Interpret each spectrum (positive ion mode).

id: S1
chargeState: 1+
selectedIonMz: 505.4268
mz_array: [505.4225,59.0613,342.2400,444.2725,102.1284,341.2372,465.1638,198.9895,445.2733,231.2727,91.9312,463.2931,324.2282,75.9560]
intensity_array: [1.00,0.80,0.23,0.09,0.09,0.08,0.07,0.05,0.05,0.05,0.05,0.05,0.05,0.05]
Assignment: Ion formula probably C30H58NaO4+. Another ion of the same compound would help confirm this. Much of the strong signal is not assigned to this ion. It comes off at 6.7 min.

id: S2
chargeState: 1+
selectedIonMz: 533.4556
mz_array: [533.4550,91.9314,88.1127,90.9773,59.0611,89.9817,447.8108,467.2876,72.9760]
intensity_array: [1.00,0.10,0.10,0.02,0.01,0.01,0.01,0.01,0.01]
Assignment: Composition C32H62NaO4+; not identified further. Another ion of the same compound would help confirm this. It comes off at 6.7 min.

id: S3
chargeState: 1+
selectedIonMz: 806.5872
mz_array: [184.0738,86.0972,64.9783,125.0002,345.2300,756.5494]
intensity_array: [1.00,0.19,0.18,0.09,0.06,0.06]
ion: ["C5H15NO4P+","C5H12N+",null,"C2H6O4P+","C18H33O6+",null]
Assignment: Tentatively the lipid PC 35:1;O2 (C43H84NO10P, [M+H]+). Estimated probability 0.56. It comes off at 6.7 min.

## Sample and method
Organism or sample type: Homo sapiens
Instrument: Q-Exactive
Preparation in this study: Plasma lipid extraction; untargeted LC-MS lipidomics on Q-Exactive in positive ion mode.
Clinical group: early-stage lung cancer
Material: plasma
Method: positive mode LC-MS, Q-Exactive
Title: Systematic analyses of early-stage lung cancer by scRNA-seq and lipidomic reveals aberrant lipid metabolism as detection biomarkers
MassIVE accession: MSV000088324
